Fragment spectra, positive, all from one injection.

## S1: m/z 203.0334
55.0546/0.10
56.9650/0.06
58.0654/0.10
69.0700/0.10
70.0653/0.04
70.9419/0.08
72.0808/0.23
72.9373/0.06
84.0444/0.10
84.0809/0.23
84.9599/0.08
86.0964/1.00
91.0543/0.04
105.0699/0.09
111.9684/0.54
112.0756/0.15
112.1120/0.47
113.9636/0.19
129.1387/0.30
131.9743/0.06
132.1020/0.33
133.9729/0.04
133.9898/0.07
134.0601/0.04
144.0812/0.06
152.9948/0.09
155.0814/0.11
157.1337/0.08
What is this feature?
Likely inorganic or metal-containing ion. A better scan would help confirm this. Confidence 0.78. Observed at 6.0 min.

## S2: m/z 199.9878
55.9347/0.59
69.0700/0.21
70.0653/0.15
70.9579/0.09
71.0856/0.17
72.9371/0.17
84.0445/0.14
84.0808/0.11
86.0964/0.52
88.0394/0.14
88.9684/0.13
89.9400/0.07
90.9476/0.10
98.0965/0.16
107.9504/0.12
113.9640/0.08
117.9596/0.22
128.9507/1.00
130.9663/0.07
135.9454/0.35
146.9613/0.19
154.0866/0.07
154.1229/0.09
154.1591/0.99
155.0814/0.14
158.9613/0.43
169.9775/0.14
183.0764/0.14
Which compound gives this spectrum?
Likely inorganic or metal-containing ion. Confidence 0.80. Observed at 6.1 min.

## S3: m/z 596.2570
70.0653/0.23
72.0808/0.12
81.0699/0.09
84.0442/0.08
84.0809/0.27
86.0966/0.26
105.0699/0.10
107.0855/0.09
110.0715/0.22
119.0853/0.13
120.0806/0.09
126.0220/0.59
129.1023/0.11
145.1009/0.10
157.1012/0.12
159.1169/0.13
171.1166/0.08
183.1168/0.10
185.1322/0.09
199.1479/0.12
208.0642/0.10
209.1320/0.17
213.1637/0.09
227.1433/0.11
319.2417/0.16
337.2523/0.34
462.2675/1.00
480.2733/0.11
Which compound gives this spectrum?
Composition C26H46NO10S2+; not identified further. Class: Steroids and steroid derivatives. Confidence 0.96. Observed at 6.1 min.

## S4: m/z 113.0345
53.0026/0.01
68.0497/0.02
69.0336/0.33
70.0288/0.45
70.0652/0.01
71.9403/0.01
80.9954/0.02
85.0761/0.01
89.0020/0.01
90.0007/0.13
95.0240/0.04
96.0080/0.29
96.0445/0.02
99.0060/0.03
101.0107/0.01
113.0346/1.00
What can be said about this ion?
Neutral losses: NH3 to 96.0080, HNCO to 70.0288. [M+H]+ of C4H4N2O2; a weak lead is Uracil, O=c1cc[nH]c(=O)[nH]1 or something close to it. Class: Diazines. Confidence 0.57. Observed at 6.0 min.
Possible structures for C4H4N2O2 [M+H]+ (probability): Uracil, O=c1cc[nH]c(=O)[nH]1 0.41; not listed 0.59

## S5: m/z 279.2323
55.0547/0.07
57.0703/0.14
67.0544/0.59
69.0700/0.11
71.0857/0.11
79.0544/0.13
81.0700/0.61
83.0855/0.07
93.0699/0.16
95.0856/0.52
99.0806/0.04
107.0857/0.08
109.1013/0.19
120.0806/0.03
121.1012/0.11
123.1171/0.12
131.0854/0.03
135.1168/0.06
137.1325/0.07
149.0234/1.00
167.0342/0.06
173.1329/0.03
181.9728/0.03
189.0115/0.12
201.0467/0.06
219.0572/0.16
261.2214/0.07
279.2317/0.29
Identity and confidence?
Composition C18H31O2+; not identified further. Class: Fatty Acyls. Confidence 1.00. Observed at 6.1 min.

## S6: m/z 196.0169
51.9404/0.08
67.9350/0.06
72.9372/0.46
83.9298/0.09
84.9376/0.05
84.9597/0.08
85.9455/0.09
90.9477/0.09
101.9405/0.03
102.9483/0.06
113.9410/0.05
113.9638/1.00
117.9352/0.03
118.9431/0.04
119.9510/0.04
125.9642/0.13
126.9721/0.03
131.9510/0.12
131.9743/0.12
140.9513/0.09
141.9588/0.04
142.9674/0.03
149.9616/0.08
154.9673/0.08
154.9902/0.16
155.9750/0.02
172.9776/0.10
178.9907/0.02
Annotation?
Likely inorganic or metal-containing ion. Confidence 0.80. Observed at 6.0 min.

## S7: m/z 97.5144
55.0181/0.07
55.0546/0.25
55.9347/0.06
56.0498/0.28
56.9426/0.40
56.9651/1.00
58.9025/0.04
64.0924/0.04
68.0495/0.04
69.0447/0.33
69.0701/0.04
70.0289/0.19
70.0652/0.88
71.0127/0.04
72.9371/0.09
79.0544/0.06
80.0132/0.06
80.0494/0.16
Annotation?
No annotation. Observed at 6.0 min.

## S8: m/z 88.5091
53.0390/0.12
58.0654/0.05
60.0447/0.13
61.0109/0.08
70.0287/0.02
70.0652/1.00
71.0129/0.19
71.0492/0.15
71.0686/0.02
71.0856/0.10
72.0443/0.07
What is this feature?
Unknown. Observed at 6.0 min.

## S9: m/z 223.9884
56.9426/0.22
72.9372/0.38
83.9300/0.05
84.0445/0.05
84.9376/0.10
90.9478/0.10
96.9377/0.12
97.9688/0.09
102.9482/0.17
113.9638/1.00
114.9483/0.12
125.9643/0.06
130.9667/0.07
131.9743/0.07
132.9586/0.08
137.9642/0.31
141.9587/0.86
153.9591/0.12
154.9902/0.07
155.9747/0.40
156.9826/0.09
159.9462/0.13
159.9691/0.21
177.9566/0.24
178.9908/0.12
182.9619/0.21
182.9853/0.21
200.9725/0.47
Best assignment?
Likely inorganic or metal-containing ion. Confidence 0.80. Observed at 6.0 min.

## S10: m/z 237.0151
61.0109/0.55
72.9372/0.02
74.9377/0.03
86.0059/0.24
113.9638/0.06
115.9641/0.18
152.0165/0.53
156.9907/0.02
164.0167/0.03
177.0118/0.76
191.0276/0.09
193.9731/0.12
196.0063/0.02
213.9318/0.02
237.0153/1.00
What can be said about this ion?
Tentatively 2-(4,5-dihydro-1,3-thiazol-2-yl)-1,3-benzothiazol-6-ol, Oc1ccc2nc(C3=NCCS3)sc2c1 (C10H8N2OS2, [M+H]+). Class: Benzothiazoles. Confidence 0.52. Observed at 6.0 min.
Possible structures for C10H8N2OS2 [M+H]+ (probability): 2-(4,5-dihydro-1,3-thiazol-2-yl)-1,3-benzothiazol-6-ol, Oc1ccc2nc(C3=NCCS3)sc2c1 0.52; not listed 0.48

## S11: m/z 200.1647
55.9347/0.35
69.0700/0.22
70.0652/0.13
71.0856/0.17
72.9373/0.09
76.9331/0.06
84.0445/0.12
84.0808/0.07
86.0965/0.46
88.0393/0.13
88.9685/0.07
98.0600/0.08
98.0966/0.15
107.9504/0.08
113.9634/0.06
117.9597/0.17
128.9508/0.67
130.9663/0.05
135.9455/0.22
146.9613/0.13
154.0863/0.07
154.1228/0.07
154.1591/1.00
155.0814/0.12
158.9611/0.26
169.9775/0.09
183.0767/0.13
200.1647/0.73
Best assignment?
Neutral losses: CH2O2 to 154.1591. Best ion formula, uncertain: C11H22NO2+. This spectrum alone may not be enough to confirm it. Confidence 0.83. Observed at 6.0 min.

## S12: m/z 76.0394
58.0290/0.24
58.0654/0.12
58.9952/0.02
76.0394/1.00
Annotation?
Neutral losses: H2O to 58.0290. C2H6NO2+; most likely C2H5NO2 as [M+H]+. No structure assigned. Class: Carboxylic acids and derivatives. Confidence 0.99. Observed at 6.0 min.
Possible structures for C2H5NO2 [M+H]+ (probability): Glycine, NCC(=O)O 0.39; 2-hydroxyacetamide, NC(=O)CO 0.03; not listed 0.58

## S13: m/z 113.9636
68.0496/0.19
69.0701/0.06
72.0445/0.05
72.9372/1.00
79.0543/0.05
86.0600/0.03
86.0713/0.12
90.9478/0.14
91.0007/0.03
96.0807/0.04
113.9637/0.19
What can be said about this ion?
Likely iron adduct ion: FeC2H4NO+. Confidence 0.97. Observed at 6.1 min.

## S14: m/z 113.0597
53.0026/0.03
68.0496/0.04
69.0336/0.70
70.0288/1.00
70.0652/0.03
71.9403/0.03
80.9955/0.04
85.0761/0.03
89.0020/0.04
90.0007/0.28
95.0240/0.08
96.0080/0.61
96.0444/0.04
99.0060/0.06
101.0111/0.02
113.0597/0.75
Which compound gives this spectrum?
Composition C6H9O2+; not identified further. Observed at 6.0 min.

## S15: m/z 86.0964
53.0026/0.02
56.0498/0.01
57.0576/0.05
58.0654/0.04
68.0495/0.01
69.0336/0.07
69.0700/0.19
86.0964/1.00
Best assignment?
Neutral losses: NH3 to 69.0700, C2H4 to 58.0654. C5H12N+; most likely C5H11N as [M+H]+. No structure assigned. Confidence 0.80. Observed at 6.0 min.

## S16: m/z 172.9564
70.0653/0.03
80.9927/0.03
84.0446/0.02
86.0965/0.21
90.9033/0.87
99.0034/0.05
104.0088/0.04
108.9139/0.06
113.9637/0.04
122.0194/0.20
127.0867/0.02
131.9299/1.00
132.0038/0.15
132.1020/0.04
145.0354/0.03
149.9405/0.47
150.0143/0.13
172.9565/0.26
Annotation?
Likely inorganic or metal-containing ion. Confidence 0.80. Observed at 6.0 min.

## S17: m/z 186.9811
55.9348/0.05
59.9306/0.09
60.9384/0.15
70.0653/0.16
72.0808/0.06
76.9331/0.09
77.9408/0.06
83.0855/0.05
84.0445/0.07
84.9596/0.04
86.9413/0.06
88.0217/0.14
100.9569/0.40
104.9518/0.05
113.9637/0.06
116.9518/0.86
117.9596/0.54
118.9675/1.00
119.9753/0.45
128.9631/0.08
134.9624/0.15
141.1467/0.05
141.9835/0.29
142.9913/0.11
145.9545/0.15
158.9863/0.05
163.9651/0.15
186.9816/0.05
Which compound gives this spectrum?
Likely inorganic or metal-containing ion. Confidence 0.80. Observed at 6.1 min.

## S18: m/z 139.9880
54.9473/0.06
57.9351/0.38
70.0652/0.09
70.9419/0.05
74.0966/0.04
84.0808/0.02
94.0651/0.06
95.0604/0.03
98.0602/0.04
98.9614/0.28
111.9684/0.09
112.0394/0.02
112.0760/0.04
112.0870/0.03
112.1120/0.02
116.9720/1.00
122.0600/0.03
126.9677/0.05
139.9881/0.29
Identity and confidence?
Likely inorganic or metal-containing ion. A better scan would help confirm this. Confidence 0.78. Observed at 6.1 min.

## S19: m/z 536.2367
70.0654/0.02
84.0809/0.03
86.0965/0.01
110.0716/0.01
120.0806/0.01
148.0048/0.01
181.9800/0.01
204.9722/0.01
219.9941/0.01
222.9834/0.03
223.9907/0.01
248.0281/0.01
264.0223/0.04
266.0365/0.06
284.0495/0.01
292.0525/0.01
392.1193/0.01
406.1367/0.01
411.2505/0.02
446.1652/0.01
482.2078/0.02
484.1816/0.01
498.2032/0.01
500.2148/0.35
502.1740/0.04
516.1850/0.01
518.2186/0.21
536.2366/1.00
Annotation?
Neutral losses: 2 H2O to 500.2148. By mass alone: 84.0809 C5H10N+, 70.0654 C4H8N+. Observed at 6.0 min.

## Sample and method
Source: Mus musculus
Acquired on: Q Exactive
Preparation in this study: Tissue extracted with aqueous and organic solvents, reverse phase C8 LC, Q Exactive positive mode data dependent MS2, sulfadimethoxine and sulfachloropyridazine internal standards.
Health: healthy
Material: small intestine tissue
Distance from anus: 10 cm
Time: 89 days post infection
Method: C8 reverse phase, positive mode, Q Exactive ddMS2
Setting: ileum
Treatment: uninfected control
Study: Mice GIMap Small-Intestine Positive
